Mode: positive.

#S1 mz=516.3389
473.297(1000) <C23H47NaO6P+ (loss of C2H5N)>, 176.994(322), 474.301(246), 455.293(131), 516.339(88) <C25H52NNaO6P+ precursor>, 473.234(85), 204.978(81), 186.964(78),
120.966(64), 475.301(60), 393.332(55) <C23H46NaO3+>, 475.243(49), 489.263(47), 322.344(43) <C22H44N+>
Best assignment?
Likely the lipid LPE O-20:1 (C25H52NO6P, [M+Na]+). (p = 0.70). RT = 7.2 min

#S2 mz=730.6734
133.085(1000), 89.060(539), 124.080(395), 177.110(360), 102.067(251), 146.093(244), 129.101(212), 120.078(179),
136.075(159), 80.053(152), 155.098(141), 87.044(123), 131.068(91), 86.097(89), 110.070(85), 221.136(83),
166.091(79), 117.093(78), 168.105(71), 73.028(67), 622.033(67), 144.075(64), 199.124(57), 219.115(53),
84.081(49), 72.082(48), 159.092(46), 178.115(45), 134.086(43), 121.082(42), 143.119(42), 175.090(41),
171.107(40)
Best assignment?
Small ions: 136.075 C8H10NO+, 110.070 C5H8N3+, 89.060 C4H9O2+, 87.044 C4H7O2+, 73.028 C3H5O2+. Possible markers: 136.075 (tyrosine immonium), 89.060 (polyethylene glycol unit). Formula: undetermined. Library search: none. RT = 4.7 min

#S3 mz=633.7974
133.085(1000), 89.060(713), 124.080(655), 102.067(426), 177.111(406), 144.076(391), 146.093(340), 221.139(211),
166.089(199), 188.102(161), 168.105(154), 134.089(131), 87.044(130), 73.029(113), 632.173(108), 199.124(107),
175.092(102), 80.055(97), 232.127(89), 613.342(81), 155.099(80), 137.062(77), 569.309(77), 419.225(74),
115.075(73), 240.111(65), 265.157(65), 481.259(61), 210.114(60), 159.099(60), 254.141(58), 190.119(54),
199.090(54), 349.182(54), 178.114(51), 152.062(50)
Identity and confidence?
Small ions: 144.076 C5H10N3O2+, 115.075 C6H11O2+, 89.060 C4H9O2+, 87.044 C4H7O2+, 73.029 C3H5O2+. Possible markers: 89.060 (polyethylene glycol unit). Formula: undetermined. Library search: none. RT = 4.9 min

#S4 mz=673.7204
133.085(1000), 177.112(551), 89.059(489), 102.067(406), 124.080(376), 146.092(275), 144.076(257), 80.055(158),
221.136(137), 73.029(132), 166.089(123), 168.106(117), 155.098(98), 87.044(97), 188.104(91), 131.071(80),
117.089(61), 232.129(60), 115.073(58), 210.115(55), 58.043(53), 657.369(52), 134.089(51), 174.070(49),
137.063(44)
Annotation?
Small ions: 89.059 C4H9O2+, 87.044 C4H7O2+, 73.029 C3H5O2+. Possible markers: 89.059 (polyethylene glycol unit). Formula: undetermined. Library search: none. RT = 4.9 min

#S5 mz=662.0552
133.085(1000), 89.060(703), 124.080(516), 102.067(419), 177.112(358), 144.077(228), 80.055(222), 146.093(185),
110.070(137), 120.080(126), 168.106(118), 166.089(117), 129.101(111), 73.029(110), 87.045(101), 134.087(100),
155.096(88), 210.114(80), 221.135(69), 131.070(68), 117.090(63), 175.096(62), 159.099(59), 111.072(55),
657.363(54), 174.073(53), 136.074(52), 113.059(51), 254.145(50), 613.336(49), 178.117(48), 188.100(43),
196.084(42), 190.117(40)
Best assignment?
Small ions: 131.070 C6H11O3+, 120.080 C8H10N+, 110.070 C5H8N3+, 89.060 C4H9O2+, 87.045 C4H7O2+, 73.029 C3H5O2+. Possible markers: 89.060 (polyethylene glycol unit). Formula: undetermined. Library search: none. RT = 4.9 min

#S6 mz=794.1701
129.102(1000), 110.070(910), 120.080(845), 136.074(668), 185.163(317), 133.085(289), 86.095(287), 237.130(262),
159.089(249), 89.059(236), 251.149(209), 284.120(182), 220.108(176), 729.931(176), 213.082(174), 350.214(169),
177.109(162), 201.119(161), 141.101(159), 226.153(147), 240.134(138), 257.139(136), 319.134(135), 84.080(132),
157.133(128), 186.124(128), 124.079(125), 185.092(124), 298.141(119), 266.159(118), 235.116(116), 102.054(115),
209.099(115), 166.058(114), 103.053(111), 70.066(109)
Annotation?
Small ions: 129.102 C6H13N2O+, 120.080 C8H10N+, 110.070 C5H8N3+, 103.053 C8H7+, 102.054 C4H8NO2+, 89.059 C4H9O2+. Possible markers: 120.080 (phenylalanine immonium), 110.070 (histidine immonium), 89.059 (polyethylene glycol unit). Formula: undetermined. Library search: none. RT = 4.9 min

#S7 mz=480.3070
339.288(1000) <C21H39O3+>, 184.073(575) <C5H15NO4P+>, 421.208(560), 340.289(310), 104.105(273), 124.998(212), 308.292(189) <C20H38NO+>, 167.980(147),
240.097(99), 266.288(96), 422.215(91), 135.119(66), 166.063(63), 210.970(61), 475.215(61), 105.108(57),
154.940(57), 265.253(56), 439.203(53)
Identity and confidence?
Composition C23H47NO7P+; not identified further. Likely class: Glycerophospholipids. A better scan would help confirm this. (p = 0.98). RT = 6.3 min

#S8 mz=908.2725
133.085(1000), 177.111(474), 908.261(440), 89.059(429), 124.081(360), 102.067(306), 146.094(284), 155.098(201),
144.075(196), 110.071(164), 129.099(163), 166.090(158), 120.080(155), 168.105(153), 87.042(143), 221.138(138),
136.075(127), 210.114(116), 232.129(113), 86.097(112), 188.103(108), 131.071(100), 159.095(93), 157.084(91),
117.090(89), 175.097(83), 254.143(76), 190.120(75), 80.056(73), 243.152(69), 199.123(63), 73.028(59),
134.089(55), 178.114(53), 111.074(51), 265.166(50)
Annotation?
Small ions: 144.075 C5H10N3O2+, 120.080 C8H10N+, 89.059 C4H9O2+, 86.097 C5H12N+, 73.028 C3H5O2+. Possible markers: 120.080 (phenylalanine immonium), 89.059 (polyethylene glycol unit). Formula: undetermined. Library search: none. RT = 4.8 min

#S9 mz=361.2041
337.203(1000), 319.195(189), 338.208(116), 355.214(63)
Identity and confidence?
Mass differences fit C2H2O to 319.195. Ranked ion formulas (unconfirmed): C19H29N4OS+ 0.26. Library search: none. RT = 7.5 min

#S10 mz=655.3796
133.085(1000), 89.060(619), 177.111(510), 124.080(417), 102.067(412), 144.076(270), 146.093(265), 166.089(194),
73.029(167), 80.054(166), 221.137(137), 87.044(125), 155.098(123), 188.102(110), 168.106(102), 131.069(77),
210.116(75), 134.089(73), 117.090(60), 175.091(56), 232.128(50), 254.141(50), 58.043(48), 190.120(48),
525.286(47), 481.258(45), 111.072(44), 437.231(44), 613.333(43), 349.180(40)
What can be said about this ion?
Small ions: 117.090 C6H13O2+, 89.060 C4H9O2+, 87.044 C4H7O2+, 73.029 C3H5O2+. Possible markers: 89.060 (polyethylene glycol unit). Formula: undetermined. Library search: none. RT = 4.9 min

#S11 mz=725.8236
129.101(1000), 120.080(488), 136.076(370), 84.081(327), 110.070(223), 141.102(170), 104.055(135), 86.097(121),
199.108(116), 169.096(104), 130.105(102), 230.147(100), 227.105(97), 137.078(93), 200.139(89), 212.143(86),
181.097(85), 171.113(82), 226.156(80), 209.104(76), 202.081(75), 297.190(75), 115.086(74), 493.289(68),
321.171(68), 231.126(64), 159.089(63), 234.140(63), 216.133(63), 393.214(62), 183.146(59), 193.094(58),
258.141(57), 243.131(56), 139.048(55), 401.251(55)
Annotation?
Small ions: 141.102 C7H13N2O+, 120.080 C8H10N+, 115.086 C5H11N2O+, 110.070 C5H8N3+, 86.097 C5H12N+, 84.081 C5H10N+. Possible markers: 120.080 (phenylalanine immonium), 110.070 (histidine immonium), 84.081 (lysine or pipecolate immonium). Formula: undetermined. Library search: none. RT = 4.4 min

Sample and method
Species: Homo sapiens
Mass spectrometer: impact
Clinical group: inflammatory bowel disease
Material: intestinal biopsy
MassIVE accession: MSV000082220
